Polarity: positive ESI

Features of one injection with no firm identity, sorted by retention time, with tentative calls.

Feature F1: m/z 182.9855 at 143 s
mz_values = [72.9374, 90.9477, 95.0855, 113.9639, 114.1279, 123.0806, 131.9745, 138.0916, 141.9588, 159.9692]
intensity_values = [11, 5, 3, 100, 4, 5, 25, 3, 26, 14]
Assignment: Likely inorganic or metal-containing ion.

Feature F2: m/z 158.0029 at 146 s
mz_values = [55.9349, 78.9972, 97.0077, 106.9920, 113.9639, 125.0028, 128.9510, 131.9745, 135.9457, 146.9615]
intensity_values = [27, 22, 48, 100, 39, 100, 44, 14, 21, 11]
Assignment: Likely iron adduct ion: FeC5H10O2+. This scan alone may not settle the call.

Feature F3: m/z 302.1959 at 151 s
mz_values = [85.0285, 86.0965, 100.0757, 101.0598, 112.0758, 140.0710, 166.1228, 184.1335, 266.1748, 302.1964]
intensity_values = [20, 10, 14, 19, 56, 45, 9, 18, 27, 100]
label = ["C4H5O2+", "C5H12N+", "C5H10NO+", "C5H9O2+", "C6H10NO+ (C9H18O4 lost)", "C7H10NO2+ (C8H18O3 lost)", "C10H16NO+ (C5H12O4 lost)", "C10H18NO2+ (C5H10O3 lost)", "C15H24NO3+ (2 H2O lost)", "C15H28NO5+ precursor"]
Assignment: C15H28NO5+; most likely C15H27NO5 as [M+H]+. No structure assigned.

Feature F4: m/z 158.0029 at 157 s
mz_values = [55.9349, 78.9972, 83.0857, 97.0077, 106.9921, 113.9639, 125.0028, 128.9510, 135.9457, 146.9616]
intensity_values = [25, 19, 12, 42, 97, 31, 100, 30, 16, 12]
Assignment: Likely iron adduct ion: FeC5H10O2+. This scan alone may not settle the call.

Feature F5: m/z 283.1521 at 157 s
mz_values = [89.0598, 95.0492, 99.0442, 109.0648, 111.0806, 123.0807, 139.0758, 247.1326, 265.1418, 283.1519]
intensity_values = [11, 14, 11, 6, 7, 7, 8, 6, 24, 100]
label = ["C4H9O2+ (C9H15NaO3 lost)", "C6H7O+ (C7H17NaO4 lost)", "C5H7O2+ (C8H17NaO3 lost)", "C7H9O+ (C6H15NaO4 lost)", "C7H11O+ (C6H13NaO4 lost)", "C8H11O+ (C5H13NaO4 lost)", "C8H11O2+ (C5H13NaO3 lost)", "", "C13H22NaO4+ (H2O lost)", "C13H24NaO5+ precursor"]
Assignment: C13H24NaO5+; most likely C13H24O5 as [M+Na]+. No structure assigned. This scan alone may not settle the call.

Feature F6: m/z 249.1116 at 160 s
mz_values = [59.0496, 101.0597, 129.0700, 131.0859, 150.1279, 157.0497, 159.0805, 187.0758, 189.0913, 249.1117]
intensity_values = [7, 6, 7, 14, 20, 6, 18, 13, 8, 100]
label = ["C3H7O+ (C11H10O3 lost)", "C5H9O2+ (C9H8O2 lost)", "C10H9+ (C4H8O4 lost)", "C10H11+ (C4H6O4 lost)", "", "C7H9O4+ (C7H8 lost)", "C11H11O+ (C3H6O3 lost)", "C12H11O2+ (C2H6O2 lost)", "C12H13O2+ (C2H4O2 lost)", "C14H17O4+ precursor"]
Assignment: Ion formula C14H17O4+; adduct and structure open. This scan alone may not settle the call.

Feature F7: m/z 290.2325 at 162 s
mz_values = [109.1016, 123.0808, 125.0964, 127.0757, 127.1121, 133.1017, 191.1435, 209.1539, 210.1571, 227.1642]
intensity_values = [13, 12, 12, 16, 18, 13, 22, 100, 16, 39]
label = ["C8H13+ (C7H19NO4 lost)", "C8H11O+ (C7H21NO3 lost)", "C8H13O+ (C7H19NO3 lost)", "C7H11O2+ (C8H21NO2 lost)", "C8H15O+ (C7H17NO3 lost)", "C10H13+ (C5H19NO4 lost)", "C13H19O+ (C2H13NO3 lost)", "C13H21O2+ (C2H11NO2 lost)", "", "C13H23O3+ (C2H9NO lost)"]
Assignment: C15H32NO4+; most likely C15H28O4 as [M+NH4]+. No structure assigned.

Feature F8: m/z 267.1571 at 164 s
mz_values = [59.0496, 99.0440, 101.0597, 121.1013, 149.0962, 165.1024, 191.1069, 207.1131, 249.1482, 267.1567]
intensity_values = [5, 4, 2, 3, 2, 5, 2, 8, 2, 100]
label = ["C3H7O+", "C5H7O2+ (C8H17NaO2 lost)", "C5H9O2+ (C8H15NaO2 lost)", "C9H13+ (C4H11NaO4 lost)", "C10H13O+ (C3H11NaO3 lost)", "", "", "", "", "C13H24NaO4+ precursor"]
Assignment: Ion formula probably C13H24NaO4+. This scan alone may not settle the call.
